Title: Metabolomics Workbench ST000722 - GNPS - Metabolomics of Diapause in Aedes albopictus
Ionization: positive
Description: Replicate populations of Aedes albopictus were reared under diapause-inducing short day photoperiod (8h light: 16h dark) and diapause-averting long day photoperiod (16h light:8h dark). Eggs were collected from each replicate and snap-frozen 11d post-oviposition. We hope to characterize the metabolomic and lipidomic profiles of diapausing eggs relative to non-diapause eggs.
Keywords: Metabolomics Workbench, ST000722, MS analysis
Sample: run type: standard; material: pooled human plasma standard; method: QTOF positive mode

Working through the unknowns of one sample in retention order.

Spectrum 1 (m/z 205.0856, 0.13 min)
121.0294 [11] 145.0539 [4] 149.0226 [100](C8H5O3+ (C4H8 lost)) 149.0442 [4]
Assignment: Best ion formula, uncertain: C12H13O3+. Possibly formed in the source. (p = 0.81)

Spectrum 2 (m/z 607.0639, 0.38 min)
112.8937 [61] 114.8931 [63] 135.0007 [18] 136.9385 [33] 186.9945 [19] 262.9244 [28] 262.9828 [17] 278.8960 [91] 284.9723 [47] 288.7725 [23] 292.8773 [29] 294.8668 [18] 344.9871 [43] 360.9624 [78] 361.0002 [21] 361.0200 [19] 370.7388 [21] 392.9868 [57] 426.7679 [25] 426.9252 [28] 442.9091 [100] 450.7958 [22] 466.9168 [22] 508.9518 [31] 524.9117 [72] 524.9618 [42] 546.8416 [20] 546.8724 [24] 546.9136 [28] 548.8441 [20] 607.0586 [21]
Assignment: Reads as inorganic or metal-containing ion. (p = 0.65)

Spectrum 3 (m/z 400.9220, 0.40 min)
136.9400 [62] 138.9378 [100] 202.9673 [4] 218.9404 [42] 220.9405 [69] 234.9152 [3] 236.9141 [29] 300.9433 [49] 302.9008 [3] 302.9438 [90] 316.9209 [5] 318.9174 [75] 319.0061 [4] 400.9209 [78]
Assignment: Reads as inorganic or metal-containing ion. (p = 0.80)

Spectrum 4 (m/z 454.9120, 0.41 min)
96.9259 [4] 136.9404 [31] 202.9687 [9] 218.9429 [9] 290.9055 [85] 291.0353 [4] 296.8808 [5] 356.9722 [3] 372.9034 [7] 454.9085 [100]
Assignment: Reads as inorganic or metal-containing ion. (p = 0.80)

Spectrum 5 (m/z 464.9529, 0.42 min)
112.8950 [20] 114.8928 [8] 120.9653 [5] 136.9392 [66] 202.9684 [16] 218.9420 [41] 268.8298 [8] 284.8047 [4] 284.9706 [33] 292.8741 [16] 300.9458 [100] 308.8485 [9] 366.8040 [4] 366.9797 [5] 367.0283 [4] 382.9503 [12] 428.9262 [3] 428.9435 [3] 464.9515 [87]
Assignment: Reads as inorganic or metal-containing ion. (p = 0.80)

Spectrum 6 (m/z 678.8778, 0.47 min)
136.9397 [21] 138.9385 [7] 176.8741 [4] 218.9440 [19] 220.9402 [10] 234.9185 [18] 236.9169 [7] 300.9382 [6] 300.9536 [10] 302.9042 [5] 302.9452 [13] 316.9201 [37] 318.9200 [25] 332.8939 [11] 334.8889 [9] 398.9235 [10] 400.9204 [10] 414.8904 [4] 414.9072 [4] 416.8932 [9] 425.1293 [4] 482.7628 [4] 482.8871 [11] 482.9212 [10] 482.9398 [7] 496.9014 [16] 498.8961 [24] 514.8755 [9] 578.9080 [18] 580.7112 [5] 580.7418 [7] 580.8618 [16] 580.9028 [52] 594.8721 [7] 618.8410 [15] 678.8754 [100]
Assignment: Reads as inorganic or metal-containing ion. (p = 0.80)

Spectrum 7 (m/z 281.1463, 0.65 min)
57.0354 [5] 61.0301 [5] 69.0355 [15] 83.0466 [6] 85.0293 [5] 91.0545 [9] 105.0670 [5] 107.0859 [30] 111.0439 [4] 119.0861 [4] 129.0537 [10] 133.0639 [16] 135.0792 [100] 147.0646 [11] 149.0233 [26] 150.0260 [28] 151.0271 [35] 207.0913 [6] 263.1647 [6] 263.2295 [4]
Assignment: By mass alone: 107.0859 C8H11+.

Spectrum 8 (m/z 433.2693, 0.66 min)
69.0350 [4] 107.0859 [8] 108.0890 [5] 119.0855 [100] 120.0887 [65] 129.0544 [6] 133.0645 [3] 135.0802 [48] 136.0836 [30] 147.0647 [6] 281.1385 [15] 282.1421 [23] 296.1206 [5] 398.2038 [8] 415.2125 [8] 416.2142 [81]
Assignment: By mass alone: 119.0855 C9H11+, 107.0859 C8H11+.

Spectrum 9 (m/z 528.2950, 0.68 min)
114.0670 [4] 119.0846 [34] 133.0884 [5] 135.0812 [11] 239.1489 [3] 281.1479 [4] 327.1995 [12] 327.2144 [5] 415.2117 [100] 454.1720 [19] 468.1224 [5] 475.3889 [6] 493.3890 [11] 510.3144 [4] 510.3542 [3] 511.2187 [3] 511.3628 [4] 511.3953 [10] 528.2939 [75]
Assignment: By mass alone: 135.0812 C9H11O+, 119.0846 C9H11+. Ranked ion formulas (unconfirmed): C30H42NO7+ (score 0.21, explains 52%).

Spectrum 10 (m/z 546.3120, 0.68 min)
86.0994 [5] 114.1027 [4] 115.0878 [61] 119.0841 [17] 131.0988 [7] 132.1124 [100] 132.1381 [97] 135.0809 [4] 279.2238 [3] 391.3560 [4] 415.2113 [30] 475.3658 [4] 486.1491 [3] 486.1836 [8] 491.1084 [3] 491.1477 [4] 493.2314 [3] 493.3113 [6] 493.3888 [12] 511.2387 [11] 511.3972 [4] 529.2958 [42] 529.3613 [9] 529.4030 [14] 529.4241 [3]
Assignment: By mass alone: 132.1381 C7H18NO+, 132.1124 C5H14N3O+.

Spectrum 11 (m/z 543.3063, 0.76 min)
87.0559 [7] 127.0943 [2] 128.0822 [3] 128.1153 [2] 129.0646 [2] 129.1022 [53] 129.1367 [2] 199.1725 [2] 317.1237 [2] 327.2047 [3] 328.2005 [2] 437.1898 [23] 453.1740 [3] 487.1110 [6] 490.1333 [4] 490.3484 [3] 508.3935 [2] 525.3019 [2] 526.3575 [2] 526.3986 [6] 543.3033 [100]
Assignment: By mass alone: 129.1022 C6H13N2O+, 87.0559 C3H7N2O+.

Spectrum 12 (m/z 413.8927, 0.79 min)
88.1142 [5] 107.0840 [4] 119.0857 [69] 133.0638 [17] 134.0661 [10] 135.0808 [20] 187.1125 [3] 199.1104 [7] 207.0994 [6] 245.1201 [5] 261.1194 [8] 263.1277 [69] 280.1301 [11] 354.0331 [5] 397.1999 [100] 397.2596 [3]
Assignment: By mass alone: 135.0808 C9H11O+, 119.0857 C9H11+.

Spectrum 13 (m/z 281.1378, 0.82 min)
69.0354 [10] 83.0495 [3] 91.0545 [6](C7H7+ (C8H14O5 lost)) 105.0696 [11](C8H9+ (C7H12O5 lost)) 107.0858 [21](C8H11+ (C7H10O5 lost)) 111.0436 [5](C6H7O2+ (C9H14O3 lost)) 119.0864 [4] 129.0527 [7] 133.0647 [78](C9H9O+ (C6H12O4 lost)) 135.0802 [86](C9H11O+ (C6H10O4 lost)) 147.0627 [9] 149.0232 [20](C8H5O3+ (C7H16O2 lost)) 150.0265 [28] 151.0277 [33] 206.0903 [3] 207.0921 [7] 263.1305 [6] 263.2385 [3] 281.1391 [100](C15H21O5+ (precursor))
Assignment: Ion C15H21O5+, likely [M+H]+ of C15H20O5; structure open. (p = 0.74)

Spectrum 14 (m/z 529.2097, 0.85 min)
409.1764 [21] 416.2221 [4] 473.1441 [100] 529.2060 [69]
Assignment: Ranked ion formulas (unconfirmed): C32H30N2NaO4+ (score 0.69, explains 75%). Top candidate: [M+Na]+ of C32H30N2O4. Under C32H30N2NaO4+: main product ions: 473.1441 C28H22N2NaO4+, 409.1764 C26H26NaO3+.

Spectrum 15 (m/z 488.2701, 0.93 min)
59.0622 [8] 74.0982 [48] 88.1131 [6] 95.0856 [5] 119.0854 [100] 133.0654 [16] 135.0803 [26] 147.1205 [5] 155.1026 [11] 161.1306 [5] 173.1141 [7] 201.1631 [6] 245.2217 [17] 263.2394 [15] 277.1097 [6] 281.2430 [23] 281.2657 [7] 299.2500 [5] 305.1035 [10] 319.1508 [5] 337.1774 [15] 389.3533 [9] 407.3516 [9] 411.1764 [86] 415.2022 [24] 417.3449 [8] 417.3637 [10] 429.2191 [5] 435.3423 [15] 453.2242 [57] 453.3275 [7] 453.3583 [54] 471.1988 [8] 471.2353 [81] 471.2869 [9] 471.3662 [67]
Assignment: Best ion formula, uncertain: C30H35FN3O2+.

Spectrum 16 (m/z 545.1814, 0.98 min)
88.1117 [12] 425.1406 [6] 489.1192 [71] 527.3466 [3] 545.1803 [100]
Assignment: Losses from the precursor: C4H8 to 489.1192. By mass alone: 88.1117 C5H14N+.
